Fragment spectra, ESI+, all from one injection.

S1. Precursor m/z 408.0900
- 408.0901		100 (precursor)
- 218.0457		10 (C11H8NO4+ (C5H11NaO6 lost))
- 379.0934		3
- 213.0390		2 (C9H9O6+ (C7H10NNaO4 lost))
- 169.0493		2 (C8H9O4+)
- 185.0444		2 (C8H9O5+)
- 200.0337		1 (C11H6NO3+)
- 166.0507		1 (C8H8NO3+)
- 177.0561		1
- 103.1189		1
- 219.0481		1
- 217.0535		1
ID: Ion formula probably C16H19NNaO10+. RT 147 s.

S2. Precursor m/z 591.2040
- 591.2042		100 (precursor)
- 232.0704		30 (C11H13NaO4+•)
- 89.0611		16
- 133.0878		13
- 185.0425		12 (C6H10NaO5+)
- 233.0801		7
- 113.0226		6
- 203.0554		4 (C8H11O6+)
- 201.0390		3 (C8H9O6+)
- 95.0116		3
- 194.0470		2
- 381.1213		2
- 365.1255		2
- 391.0870		2
- 539.1281		2
- 87.0452		2 (C4H7O2+)
- 407.1337		2
- 177.1136		2
- 382.1281		2
- 84.0195		2
- 112.0146		2
- 85.0298		2
- 325.0771		1 (C11H17O11+)
- 303.0528		1
- 427.1081		1
- 575.1478		1
- 354.0434		1
- 386.2228		1
- 175.0976		1 (C8H15O4+)
- 96.0196		1
- 349.1461		1
ID: Ion C27H36NaO13+, likely [M+Na]+ of C27H36O13; structure open. This scan alone may not settle the call. RT 148 s.

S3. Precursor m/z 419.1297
- 194.0448		100 (C9H8NO4+)
- 166.0499		32 (C8H8NO3+)
- 195.0481		12
- 212.0552		11 (C9H10NO5+)
- 110.0603		5 (C6H8NO+)
- 167.0532		3
- 127.0391		3
- 138.0549		3
- 109.0287		3
- 95.0496		2
- 224.0552		2
- 154.0495		2
- 85.0289		2
- 123.0444		1
- 213.0584		1
- 81.0341		1
- 122.0601		1
- 101.0237		1
- 280.0124		1
ID: Ion formula probably C16H23N2O11+. RT 150 s.

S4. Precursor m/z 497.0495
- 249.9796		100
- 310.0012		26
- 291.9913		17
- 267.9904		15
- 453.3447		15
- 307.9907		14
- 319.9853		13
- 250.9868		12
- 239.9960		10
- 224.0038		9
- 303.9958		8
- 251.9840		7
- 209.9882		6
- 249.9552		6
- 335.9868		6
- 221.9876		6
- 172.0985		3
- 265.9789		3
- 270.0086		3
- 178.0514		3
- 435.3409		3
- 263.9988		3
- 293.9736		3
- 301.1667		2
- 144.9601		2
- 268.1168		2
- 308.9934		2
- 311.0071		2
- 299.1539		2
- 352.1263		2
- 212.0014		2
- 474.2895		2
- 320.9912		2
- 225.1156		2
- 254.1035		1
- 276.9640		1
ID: Likely iron adduct ion: FeC18H21N2O11+. RT 150 s.

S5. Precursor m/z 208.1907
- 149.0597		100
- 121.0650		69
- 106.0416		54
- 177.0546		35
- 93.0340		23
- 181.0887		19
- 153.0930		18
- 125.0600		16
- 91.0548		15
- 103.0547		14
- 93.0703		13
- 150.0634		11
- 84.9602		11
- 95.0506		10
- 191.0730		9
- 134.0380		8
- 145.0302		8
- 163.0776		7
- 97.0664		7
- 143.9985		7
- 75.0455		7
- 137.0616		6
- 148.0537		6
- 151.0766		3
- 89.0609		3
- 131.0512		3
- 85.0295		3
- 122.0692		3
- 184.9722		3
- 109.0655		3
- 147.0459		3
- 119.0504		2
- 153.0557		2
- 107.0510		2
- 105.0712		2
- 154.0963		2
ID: Ion formula probably C10H26NO3+. This spectrum alone may not be enough to confirm it. Some main peaks are unassigned, so the spectrum may be mixed. RT 152 s.

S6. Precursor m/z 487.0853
- 487.0845		100 (precursor)
- 325.0310		25
- 324.0244		14 (C15H9NaO7+•)
- 185.0419		12 (C6H10NaO5+)
- 326.0417		4
- 379.1637		2
- 325.1659		1
- 89.0605		1 (C4H9O2+)
- 445.2122		1
- 133.0872		1 (C6H13O3+)
- 87.0457		1
- 297.8405		1
- 259.2811		1
- 138.1625		1
ID: [M+Na]+ of C21H20O12; a weak lead is Hyperoside, O=c1c(OC2OC(CO)C(O)C(O)C2O)c(-c2ccc(O)c(O)c2)oc2cc(O)cc(O)c12 or something close to it. Class: Flavonoids. RT 152 s.
Candidates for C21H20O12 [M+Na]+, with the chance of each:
Hyperoside, O=c1c(OC2OC(CO)C(O)C(O)C2O)c(-c2ccc(O)c(O)c2)oc2cc(O)cc(O)c12 (0.62)
Isoquercitroside, O=c1c(OC2OC(C(O)CO)C(O)C2O)c(-c2ccc(O)c(O)c2)oc2cc(O)cc(O)c12 (0.08)
other (0.30)

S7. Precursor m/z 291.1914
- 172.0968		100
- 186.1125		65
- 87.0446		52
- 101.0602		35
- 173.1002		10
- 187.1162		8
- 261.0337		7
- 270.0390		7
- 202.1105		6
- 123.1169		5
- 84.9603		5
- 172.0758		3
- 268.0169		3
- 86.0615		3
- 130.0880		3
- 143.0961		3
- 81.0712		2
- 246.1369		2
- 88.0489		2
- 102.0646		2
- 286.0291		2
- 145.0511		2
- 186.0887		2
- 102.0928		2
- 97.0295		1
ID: Tentative formulas, best first: C13H27N2O5+ (56% of fragment height). The first would be C13H26N2O5 as [M+H]+. Under C13H27N2O5+: fragments: 186.1125 C9H16NO3+, 172.0968 C8H14NO3+, 123.1169 C9H15+, 101.0602 C5H9O2+, 87.0446 C4H7O2+. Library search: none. RT 153 s.

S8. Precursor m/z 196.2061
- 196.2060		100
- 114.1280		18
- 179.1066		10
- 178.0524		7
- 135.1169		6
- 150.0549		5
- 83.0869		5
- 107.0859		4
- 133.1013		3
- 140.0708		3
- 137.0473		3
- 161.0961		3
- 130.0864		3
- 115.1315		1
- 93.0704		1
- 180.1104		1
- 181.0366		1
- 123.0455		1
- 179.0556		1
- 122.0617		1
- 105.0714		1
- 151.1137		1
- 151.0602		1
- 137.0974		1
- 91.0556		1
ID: Tentatively N,N-Dicyclohexylmethylamine, CN(C1CCCCC1)C1CCCCC1 (C13H25N, [M+H]+). RT 153 s.

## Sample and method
Source: Zea mays
Instrument: Q-Exactive
Method: Q-Exactive LC-MS/MS
Health: infected
Title: 3D-Maize I
Tags: Maize, Metabolomics, LC-MS/MS
Accession: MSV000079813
